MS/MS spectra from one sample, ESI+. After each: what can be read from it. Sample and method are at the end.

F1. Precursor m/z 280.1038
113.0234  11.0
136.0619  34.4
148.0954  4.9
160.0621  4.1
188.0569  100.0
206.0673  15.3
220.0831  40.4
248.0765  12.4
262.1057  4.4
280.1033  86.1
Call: Low-mass fragments fit 136.0619 C5H6N5+, 113.0234 C5H5O3+. Commonly read as 136.0619 (protonated adenine), though other structures fit. Observed at 3.1 min.

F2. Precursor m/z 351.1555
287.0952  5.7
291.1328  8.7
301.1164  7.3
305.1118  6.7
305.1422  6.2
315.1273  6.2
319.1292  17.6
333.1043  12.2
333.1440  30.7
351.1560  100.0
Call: No confident match or formula. Observed at 3.1 min.

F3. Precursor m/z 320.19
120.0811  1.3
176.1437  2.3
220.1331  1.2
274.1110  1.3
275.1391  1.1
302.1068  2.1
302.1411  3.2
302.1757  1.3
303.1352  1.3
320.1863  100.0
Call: Low-mass fragments fit 120.0811 C8H10N+. Commonly read as 120.0811 (phenylalanine immonium), though other structures fit. Observed at 3.1 min.

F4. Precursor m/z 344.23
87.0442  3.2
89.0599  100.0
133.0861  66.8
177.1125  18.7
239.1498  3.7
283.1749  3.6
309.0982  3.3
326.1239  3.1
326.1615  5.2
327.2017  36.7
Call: Low-mass fragments fit 133.0861 C6H13O3+, 89.0599 C4H9O2+. Commonly read as 133.0861 (polyethylene glycol unit), 89.0599 (polyethylene glycol unit), though other structures fit. Observed at 3.2 min.

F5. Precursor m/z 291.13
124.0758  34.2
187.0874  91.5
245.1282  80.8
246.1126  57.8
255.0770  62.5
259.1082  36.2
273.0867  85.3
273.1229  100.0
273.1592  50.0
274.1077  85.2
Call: Low-mass fragments fit 124.0758 C7H10NO+. Observed at 3.2 min.

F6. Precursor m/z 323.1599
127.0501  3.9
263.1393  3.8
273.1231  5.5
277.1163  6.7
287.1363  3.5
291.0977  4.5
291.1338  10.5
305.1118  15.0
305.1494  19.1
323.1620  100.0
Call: Low-mass fragments fit 127.0501 C5H7N2O2+. Observed at 3.2 min.

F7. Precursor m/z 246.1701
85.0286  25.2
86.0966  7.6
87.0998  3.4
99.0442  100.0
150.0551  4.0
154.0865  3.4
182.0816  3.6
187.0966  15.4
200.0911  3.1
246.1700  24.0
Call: Low-mass fragments fit 99.0442 C5H7O2+, 86.0966 C5H12N+, 85.0286 C4H5O2+. Observed at 3.2 min.

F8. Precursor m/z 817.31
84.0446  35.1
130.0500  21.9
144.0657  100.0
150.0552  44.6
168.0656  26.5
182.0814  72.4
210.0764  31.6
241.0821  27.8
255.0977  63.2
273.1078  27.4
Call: Low-mass fragments fit 144.0657 C6H10NO3+, 130.0500 C5H8NO3+, 84.0446 C4H6NO+. Commonly read as 84.0446 (glutamate or glutamine fragment), though other structures fit. Observed at 3.2 min.

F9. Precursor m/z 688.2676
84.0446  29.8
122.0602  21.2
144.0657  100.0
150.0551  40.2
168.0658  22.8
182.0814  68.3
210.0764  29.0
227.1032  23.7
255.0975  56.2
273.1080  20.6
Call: Low-mass fragments fit 168.0658 C8H10NO3+, 144.0657 C6H10NO3+, 122.0602 C7H8NO+, 84.0446 C4H6NO+. Commonly read as 84.0446 (glutamate or glutamine fragment), though other structures fit. Observed at 3.2 min.

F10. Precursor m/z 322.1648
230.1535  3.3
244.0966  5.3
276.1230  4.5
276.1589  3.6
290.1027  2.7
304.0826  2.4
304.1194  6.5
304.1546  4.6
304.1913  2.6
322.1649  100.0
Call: Unassigned. Observed at 3.2 min.

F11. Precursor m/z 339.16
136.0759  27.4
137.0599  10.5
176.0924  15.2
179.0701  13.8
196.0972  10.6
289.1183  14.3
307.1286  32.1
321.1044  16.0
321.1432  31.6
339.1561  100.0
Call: Low-mass fragments fit 136.0759 C8H10NO+. Commonly read as 136.0759 (tyrosine immonium), though other structures fit. Observed at 3.3 min.

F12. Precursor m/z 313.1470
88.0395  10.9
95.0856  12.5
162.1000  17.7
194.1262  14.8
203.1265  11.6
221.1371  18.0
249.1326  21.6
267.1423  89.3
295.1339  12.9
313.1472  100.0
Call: Low-mass fragments fit 95.0856 C7H11+, 88.0395 C3H6NO2+. Observed at 3.3 min.

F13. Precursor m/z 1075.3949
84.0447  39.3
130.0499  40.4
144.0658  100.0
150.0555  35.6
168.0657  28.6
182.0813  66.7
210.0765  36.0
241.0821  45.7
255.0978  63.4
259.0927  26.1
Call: Low-mass fragments fit 168.0657 C8H10NO3+, 144.0658 C6H10NO3+, 130.0499 C5H8NO3+, 84.0447 C4H6NO+. Commonly read as 84.0447 (glutamate or glutamine fragment), though other structures fit. Observed at 3.3 min.

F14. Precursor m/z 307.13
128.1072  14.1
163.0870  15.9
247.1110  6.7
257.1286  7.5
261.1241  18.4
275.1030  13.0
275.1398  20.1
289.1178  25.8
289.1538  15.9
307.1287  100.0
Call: Low-mass fragments fit 128.1072 C7H14NO+. Observed at 3.3 min.

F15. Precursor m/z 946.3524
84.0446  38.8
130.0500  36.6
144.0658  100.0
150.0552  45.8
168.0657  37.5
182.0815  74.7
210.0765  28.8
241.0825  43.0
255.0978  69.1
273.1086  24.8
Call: Low-mass fragments fit 168.0657 C8H10NO3+, 144.0658 C6H10NO3+, 130.0500 C5H8NO3+, 84.0446 C4H6NO+. Commonly read as 84.0446 (glutamate or glutamine fragment), though other structures fit. Observed at 3.3 min.

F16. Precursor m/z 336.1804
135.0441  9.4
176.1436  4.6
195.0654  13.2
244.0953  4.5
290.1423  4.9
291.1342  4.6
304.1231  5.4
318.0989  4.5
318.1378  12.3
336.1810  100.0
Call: No annotation. Observed at 3.3 min.

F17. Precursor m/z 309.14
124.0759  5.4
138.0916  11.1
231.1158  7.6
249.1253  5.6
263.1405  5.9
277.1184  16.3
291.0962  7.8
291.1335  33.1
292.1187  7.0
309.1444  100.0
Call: Probably not a sample metabolite as such: calcium adduct ion, CaC10H27N3O3S+. Estimated probability 0.60. Observed at 3.3 min.

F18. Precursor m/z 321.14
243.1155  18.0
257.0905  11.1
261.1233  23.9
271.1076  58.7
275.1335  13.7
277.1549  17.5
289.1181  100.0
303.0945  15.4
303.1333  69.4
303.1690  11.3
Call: Likely metal adduct ion. Estimated probability 0.56. Observed at 3.3 min.

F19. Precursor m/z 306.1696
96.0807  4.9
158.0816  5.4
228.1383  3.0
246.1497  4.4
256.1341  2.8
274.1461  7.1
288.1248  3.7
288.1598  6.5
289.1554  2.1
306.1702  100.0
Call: Low-mass fragments fit 158.0816 C7H12NO3+, 96.0807 C6H10N+. Observed at 3.3 min.

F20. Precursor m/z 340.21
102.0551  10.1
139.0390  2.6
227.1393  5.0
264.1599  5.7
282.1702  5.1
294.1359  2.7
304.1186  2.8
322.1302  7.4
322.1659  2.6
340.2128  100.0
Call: Probably not a sample metabolite as such: calcium adduct ion, CaC12H34N3O5+. Estimated probability 0.53. Observed at 3.3 min.

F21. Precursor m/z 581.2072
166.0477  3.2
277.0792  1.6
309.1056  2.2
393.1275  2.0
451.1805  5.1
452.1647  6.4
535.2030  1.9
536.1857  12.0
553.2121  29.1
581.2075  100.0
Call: Not annotated. Observed at 3.4 min.

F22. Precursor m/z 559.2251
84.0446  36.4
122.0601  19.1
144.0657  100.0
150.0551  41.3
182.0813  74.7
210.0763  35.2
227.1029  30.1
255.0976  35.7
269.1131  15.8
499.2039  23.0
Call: Low-mass fragments fit 144.0657 C6H10NO3+, 122.0601 C7H8NO+, 84.0446 C4H6NO+. Commonly read as 84.0446 (glutamate or glutamine fragment), though other structures fit. Observed at 3.4 min.

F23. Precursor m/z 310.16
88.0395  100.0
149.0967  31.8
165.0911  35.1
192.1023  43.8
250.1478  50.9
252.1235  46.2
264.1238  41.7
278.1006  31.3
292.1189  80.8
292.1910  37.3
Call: Low-mass fragments fit 149.0967 C10H13O+, 88.0395 C3H6NO2+. Observed at 3.4 min.

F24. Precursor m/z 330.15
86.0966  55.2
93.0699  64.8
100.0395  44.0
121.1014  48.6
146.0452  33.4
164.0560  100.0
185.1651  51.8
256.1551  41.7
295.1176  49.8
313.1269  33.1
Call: Low-mass fragments fit 121.1014 C9H13+, 100.0395 C4H6NO2+, 93.0699 C7H9+, 86.0966 C5H12N+. Commonly read as 86.0966 (leucine or isoleucine immonium), though other structures fit. Observed at 3.4 min.

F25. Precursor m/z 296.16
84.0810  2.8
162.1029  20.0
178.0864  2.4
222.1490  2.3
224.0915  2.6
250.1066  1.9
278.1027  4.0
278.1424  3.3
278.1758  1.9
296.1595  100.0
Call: Low-mass fragments fit 162.1029 C9H12N3+, 84.0810 C5H10N+. Observed at 3.4 min.

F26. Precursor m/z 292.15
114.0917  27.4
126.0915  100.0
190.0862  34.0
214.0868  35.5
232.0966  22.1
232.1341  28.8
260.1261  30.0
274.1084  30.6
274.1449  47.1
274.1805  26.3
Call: Low-mass fragments fit 126.0915 C7H12NO+, 114.0917 C6H12NO+. Observed at 3.4 min.

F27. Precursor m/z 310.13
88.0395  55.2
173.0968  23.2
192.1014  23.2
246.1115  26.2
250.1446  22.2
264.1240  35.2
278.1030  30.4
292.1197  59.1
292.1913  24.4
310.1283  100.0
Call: Low-mass fragments fit 88.0395 C3H6NO2+. Observed at 3.4 min.

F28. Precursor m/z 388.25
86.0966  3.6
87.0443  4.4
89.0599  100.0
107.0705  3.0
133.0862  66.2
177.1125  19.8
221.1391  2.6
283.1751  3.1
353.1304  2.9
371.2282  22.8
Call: Low-mass fragments fit 133.0862 C6H13O3+, 89.0599 C4H9O2+. Commonly read as 133.0862 (polyethylene glycol unit), 89.0599 (polyethylene glycol unit), though other structures fit. Observed at 3.5 min.

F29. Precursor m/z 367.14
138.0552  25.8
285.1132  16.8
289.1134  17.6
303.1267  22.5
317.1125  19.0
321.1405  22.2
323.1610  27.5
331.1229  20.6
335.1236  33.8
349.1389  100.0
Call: Low-mass fragments fit 138.0552 C7H8NO2+. Observed at 3.5 min.

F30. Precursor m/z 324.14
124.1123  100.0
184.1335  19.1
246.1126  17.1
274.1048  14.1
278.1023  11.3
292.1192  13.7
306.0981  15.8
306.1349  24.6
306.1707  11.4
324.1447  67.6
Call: Low-mass fragments fit 124.1123 C8H14N+. Observed at 3.5 min.

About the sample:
Source given for the study: environmental samples
Acquired on: Q Exactive
Method: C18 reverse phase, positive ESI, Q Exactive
Latitude and longitude as deposited: 34.85 N, 121.43 W
Material: seawater dissolved organic matter
Extract: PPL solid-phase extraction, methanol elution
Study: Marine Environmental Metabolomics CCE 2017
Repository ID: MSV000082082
